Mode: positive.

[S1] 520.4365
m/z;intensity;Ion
153.128;21;C10H17O+
171.139;22;C10H19O2+
184.086;12;
205.164;11;
219.038;12;
242.283;100;C16H36N+
243.287;14;
275.129;11;
295.207;11;
299.069;11;
301.142;11;
371.211;12;
443.326;15;
449.168;11;
Result: Ion formula probably C32H58NO4+. Observed at 7.4 min.

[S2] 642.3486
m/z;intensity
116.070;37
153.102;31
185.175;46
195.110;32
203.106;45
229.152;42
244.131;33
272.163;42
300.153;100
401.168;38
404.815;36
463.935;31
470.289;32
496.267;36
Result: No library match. Formula: undetermined. Low-mass fragments fit 116.070 C5H10NO2+. Observed at 4.2 min.

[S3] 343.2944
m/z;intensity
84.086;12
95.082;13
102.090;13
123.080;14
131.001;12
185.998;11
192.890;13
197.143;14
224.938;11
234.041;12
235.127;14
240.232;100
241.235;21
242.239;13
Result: Ion formula probably C19H39N2O3+. Much of the strong signal is not assigned to this ion. Observed at 5.4 min.

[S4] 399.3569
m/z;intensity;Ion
116.068;9;
134.116;11;
137.137;10;
145.049;9;
162.946;10;
268.877;8;
283.119;9;
296.294;100;C19H38NO+
297.295;30;
311.148;11;
317.212;9;
331.209;10;
343.219;10;
379.328;9;
Result: Ion formula probably C23H47N2O3+. Observed at 6.7 min.
Chance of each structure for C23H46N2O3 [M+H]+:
  pendecamaine, CCCCCCCCCCCCCCCC(=O)NCCC[N+](C)(C)CC(=O)[O-] 50%
  not listed 50%

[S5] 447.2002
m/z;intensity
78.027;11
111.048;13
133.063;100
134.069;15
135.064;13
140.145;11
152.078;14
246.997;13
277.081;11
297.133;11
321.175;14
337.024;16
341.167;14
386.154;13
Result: Ion formula probably C22H32NaO8+. This scan alone may not settle the call. Much of the strong signal is not assigned to this ion. Observed at 5.4 min.

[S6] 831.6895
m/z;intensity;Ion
93.069;10;C7H9+
117.057;11;
123.110;10;
163.147;12;
184.072;100;C5H15NO4P+
274.111;10;
343.222;11;
367.250;13;
538.277;14;
653.465;11;
687.579;12;
689.643;14;
725.145;12;
767.119;13;
Result: Ion formula probably C47H96N2O7P+. This scan alone may not settle the call. Observed at 7.2 min.

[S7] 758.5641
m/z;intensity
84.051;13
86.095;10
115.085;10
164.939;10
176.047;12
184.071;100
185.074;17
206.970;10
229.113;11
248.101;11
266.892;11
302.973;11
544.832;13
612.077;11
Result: The ion is C42H81NO8P+. This scan alone may not settle the call. Observed at 6.3 min.

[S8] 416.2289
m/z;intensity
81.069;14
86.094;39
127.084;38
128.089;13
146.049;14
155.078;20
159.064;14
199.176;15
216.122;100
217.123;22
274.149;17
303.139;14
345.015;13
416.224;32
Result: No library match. Formula: undetermined. Observed at 3.3 min.

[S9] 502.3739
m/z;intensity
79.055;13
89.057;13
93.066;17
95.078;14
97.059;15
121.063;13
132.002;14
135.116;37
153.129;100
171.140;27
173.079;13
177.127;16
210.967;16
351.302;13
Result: Ion formula probably C27H52NO7+. Much of the strong signal is not assigned to this ion. Observed at 7.4 min.

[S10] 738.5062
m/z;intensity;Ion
97.994;13;
116.915;10;
184.074;21;C5H15NO4P+
191.923;13;
339.016;9;
411.249;10;C19H40O7P+
437.193;100;
438.198;21;
439.193;19;
476.783;11;
541.016;10;
626.070;10;
633.073;9;
738.505;48;precursor
Result: Ion formula probably C41H73NO8P+. Observed at 6.2 min.

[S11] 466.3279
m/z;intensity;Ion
121.103;11;C9H13+
129.970;11;C3HNO3P+
171.206;14;
175.083;12;
200.141;11;
211.143;11;
294.314;100;C20H40N+
295.318;32;
296.316;14;
312.329;22;C20H42NO+
313.332;12;
385.232;11;
449.230;13;
451.343;12;
Result: Ion formula probably C23H49NO6P+. Likely class: Glycerophospholipids. Observed at 7.6 min.

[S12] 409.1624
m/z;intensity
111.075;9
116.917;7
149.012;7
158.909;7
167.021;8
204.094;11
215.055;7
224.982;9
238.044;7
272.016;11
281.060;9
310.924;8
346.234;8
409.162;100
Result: Ion formula probably C22H26NaO6+. This scan alone may not settle the call. Observed at 5.6 min.

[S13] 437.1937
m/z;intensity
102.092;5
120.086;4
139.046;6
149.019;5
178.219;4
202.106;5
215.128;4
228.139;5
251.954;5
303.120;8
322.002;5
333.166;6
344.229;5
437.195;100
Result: Ion formula probably C24H30NaO6+. This scan alone may not settle the call. Observed at 6.1 min.

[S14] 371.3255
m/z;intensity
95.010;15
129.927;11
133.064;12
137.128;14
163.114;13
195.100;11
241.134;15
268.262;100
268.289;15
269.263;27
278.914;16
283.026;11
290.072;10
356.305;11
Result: Ion formula probably C21H43N2O3+. Much of the strong signal is not assigned to this ion. Observed at 6.1 min.

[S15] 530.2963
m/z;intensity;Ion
120.077;25;C3H10N3O2+
127.088;41;C6H11N2O+
155.080;19;
213.158;22;
228.220;18;
229.152;100;
230.159;28;
251.950;16;
274.152;26;
275.152;23;
302.153;31;
319.070;16;C13H11N4O6+
399.027;16;
399.209;22;C26H27N2O2+
Result: Ion formula probably C27H40N5O6+. This scan alone may not settle the call. Observed at 3.8 min.
Chance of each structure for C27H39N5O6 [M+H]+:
  CCC(C)C(NC(=O)C1CCCN1C(=O)C(Cc1ccccc1)NC(=O)C1CCCN1C(=O)CN)C(=O)O 13%
  CC(C)CC(NC(=O)C1CCCN1C(=O)C(Cc1ccccc1)NC(=O)C1CCCN1C(=O)CN)C(=O)O 8%
  CC=C(NC(=O)C(C)N)C(=O)NC(Cc1ccccc1)C(=O)N1CCCC1C(=O)NC(CC(C)C)C(=O)O (in silico) 3%
  not listed 76%

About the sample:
Source given for the study: Homo sapiens
Acquired on: maXis
Study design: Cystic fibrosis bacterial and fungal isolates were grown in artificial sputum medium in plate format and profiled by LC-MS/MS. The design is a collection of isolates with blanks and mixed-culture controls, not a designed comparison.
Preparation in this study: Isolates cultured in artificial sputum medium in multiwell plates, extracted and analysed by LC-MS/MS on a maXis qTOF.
Medium: artificial sputum medium
Material: culture
Project: CF Strains ASM Media
Keywords: Cystic Fibrosis, isolates, pathogen
